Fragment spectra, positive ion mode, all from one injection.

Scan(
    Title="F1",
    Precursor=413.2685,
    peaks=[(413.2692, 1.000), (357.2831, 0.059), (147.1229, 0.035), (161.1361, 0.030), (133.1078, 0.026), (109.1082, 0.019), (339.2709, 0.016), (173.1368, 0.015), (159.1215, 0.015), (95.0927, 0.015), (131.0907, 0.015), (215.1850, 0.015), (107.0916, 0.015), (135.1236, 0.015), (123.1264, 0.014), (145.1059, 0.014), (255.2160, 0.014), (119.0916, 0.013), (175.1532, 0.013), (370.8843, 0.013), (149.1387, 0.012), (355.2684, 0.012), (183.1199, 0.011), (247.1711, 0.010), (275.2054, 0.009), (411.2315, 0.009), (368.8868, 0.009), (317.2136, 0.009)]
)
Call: Tentative composition C24H38NaO4+. Elutes at 5.8 min.

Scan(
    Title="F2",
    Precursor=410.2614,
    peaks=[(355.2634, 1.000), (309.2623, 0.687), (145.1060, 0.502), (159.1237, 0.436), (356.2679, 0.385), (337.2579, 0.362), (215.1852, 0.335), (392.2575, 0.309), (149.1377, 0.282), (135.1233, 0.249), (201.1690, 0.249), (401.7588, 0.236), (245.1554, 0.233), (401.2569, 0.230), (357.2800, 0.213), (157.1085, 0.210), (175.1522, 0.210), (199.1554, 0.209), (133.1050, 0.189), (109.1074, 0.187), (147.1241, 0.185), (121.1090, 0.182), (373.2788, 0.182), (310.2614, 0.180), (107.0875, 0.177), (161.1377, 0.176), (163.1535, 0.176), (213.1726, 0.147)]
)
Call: Small ions: 159.1237 C6H15N4O+, 147.1241 C5H15N4O+, 107.0875 C8H11+. Elutes at 5.8 min.

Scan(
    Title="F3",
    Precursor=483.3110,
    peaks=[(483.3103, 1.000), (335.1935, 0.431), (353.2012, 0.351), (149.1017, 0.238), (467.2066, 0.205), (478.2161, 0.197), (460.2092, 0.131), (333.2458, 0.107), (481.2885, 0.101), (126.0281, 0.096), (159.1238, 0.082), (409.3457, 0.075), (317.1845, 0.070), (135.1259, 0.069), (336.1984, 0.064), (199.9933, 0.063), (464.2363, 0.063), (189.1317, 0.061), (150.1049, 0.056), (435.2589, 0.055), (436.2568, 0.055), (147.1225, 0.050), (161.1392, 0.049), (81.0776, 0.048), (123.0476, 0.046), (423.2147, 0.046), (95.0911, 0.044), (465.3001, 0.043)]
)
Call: Precursor loses H2O to 465.3001. Small ions: 161.1392 C6H17N4O+, 159.1238 C6H15N4O+. Elutes at 6.0 min.

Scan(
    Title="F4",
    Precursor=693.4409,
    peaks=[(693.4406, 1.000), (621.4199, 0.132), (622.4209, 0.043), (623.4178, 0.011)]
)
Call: C33H66NaO13+; most likely C33H66O13 as [M+Na]+. No structure assigned. This ion alone may not settle the call. Elutes at 6.0 min.

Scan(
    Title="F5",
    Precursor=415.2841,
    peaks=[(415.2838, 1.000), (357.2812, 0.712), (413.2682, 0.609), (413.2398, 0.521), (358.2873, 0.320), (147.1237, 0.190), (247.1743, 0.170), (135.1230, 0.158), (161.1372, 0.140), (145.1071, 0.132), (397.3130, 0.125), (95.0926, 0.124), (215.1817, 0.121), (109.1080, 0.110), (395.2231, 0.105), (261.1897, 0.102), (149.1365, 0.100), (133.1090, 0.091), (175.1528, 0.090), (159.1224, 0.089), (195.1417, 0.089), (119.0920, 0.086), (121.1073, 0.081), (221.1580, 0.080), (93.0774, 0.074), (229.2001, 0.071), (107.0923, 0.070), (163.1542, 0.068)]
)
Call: The ion is C24H40NaO4+. This scan alone may not settle the call. Elutes at 6.2 min.

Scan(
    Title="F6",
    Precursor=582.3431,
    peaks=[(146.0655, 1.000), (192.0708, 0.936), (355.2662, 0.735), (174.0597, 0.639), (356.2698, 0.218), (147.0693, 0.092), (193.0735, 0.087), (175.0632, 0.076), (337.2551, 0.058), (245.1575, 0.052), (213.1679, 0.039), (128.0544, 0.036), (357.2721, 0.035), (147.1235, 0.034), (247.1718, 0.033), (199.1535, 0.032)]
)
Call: The ion is C34H48NO7+. This scan alone may not settle the call. Elutes at 6.2 min.

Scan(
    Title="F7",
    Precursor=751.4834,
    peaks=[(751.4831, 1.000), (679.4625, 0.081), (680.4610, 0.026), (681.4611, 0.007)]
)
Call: Tentative composition C36H72NaO14+. This ion alone may not settle the call. Elutes at 6.3 min.

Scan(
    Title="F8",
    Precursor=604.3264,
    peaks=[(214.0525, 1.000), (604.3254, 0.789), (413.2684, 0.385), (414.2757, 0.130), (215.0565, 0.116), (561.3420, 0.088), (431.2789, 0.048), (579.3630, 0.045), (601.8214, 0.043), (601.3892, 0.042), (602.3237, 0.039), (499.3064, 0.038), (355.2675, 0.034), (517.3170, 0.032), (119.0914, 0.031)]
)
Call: Tentative composition C34H47NNaO7+. Elutes at 6.3 min.
Candidates for C34H47NO7 [M+Na]+, with the chance of each: CC(CCC(=O)O)C1CCC2C3C(O)CC4CC(OC(=O)CC5C(=O)Nc6ccccc65)CCC4(C)C3CC(O)C12C (in silico), p=23% | none of these, p=77%

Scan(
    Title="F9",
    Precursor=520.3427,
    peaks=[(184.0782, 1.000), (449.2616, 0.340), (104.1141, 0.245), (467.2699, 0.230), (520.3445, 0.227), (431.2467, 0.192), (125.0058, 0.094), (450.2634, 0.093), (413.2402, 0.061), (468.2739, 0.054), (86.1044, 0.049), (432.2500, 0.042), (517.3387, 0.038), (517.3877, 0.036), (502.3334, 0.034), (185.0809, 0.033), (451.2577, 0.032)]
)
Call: C26H51NO7P+; most likely C26H50NO7P as [M+H]+. No structure assigned. This scan alone may not settle the call. Elutes at 6.5 min.

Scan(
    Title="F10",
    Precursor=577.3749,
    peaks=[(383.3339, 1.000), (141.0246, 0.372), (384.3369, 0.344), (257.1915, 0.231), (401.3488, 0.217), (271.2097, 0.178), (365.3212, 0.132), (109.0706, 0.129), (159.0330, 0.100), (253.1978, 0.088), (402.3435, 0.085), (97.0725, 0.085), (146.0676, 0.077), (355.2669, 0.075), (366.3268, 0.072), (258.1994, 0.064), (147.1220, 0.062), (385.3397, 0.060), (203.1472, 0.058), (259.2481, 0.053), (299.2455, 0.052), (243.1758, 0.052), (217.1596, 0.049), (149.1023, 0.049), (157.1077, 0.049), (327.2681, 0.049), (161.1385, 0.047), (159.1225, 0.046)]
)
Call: C33H53O8+; most likely C33H52O8 as [M+H]+. No structure assigned. Elutes at 6.5 min.

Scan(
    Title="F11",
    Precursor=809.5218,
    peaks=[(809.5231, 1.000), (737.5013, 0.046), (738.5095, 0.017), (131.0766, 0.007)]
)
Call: Tentative composition C39H78NaO15+. This ion alone may not settle the call. Elutes at 6.6 min.

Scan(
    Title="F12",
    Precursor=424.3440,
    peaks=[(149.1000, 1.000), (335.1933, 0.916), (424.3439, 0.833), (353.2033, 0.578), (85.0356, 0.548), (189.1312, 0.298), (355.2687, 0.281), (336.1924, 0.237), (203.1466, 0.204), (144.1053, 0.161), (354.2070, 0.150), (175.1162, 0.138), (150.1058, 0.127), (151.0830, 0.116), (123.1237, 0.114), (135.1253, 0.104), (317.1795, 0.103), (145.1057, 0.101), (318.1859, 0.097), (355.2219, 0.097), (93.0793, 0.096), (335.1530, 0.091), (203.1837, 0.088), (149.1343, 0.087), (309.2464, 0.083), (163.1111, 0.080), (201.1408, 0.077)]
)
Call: Tentative composition C25H46NO4+. This scan alone may not settle the call. Some main peaks are unassigned, so the spectrum may be mixed. Elutes at 6.7 min.

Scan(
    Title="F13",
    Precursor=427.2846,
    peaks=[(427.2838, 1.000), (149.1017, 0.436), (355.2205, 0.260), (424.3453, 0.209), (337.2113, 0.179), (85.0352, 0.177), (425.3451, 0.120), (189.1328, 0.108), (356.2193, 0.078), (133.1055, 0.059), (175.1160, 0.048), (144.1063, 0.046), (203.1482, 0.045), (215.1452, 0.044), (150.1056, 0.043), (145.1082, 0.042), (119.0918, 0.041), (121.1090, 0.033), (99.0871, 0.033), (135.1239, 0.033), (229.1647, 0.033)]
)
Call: Tentative composition C25H40NaO4+. This ion alone may not settle the call. Some main peaks are unassigned, so the spectrum may be mixed. Elutes at 6.7 min.

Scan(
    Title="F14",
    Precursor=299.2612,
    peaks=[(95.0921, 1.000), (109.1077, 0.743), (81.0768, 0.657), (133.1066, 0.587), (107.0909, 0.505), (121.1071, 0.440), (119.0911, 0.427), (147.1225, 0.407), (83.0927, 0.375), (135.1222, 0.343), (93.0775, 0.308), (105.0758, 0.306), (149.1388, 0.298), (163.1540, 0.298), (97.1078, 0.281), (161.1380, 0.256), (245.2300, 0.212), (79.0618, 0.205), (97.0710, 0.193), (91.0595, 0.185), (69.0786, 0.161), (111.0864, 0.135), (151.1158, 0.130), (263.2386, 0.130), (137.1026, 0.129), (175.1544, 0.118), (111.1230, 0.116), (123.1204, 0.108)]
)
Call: The ion is C18H35O3+. This ion alone may not settle the call. Some main peaks are unassigned, so the spectrum may be mixed. Elutes at 6.8 min.

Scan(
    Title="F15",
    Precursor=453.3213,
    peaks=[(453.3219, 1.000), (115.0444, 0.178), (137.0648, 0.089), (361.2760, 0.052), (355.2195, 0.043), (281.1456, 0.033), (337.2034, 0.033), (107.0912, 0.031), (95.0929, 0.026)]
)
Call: Tentative composition C24H46NaO6+. This scan alone may not settle the call. Elutes at 6.9 min.

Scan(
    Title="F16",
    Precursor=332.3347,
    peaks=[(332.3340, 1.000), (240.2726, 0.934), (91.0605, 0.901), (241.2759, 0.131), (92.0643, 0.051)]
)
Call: The ion is C23H42N+. This scan alone may not settle the call. Some main peaks are unassigned, so the spectrum may be mixed. Elutes at 7.1 min.

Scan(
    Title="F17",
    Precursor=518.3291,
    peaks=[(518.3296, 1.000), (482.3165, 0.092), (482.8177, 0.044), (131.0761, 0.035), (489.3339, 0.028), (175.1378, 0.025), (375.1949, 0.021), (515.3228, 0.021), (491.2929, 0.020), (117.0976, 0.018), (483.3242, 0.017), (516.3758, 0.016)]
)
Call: Tentative composition C26H49NO7P+. This scan alone may not settle the call. Elutes at 7.1 min.

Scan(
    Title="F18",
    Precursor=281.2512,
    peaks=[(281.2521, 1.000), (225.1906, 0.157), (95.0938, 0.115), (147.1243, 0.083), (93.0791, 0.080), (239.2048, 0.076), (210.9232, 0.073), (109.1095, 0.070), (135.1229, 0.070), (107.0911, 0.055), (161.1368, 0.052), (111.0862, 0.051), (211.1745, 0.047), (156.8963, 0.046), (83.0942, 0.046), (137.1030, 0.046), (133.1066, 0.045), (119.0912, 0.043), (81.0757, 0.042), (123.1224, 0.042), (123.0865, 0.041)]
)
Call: Tentative composition C18H33O2+. This scan alone may not settle the call. Elutes at 7.1 min.

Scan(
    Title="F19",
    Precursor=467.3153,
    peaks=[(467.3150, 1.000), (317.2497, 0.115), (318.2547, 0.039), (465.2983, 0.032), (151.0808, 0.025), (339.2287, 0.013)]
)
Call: Tentative composition C28H44NaO4+. This scan alone may not settle the call. Elutes at 7.2 min.

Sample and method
Mass spectrometer: impact
Study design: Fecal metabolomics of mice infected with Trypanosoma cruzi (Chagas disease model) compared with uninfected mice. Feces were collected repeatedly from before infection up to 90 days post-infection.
Run type: pooled QC
Method: LC-MS C18 positive ESI, maXis Impact
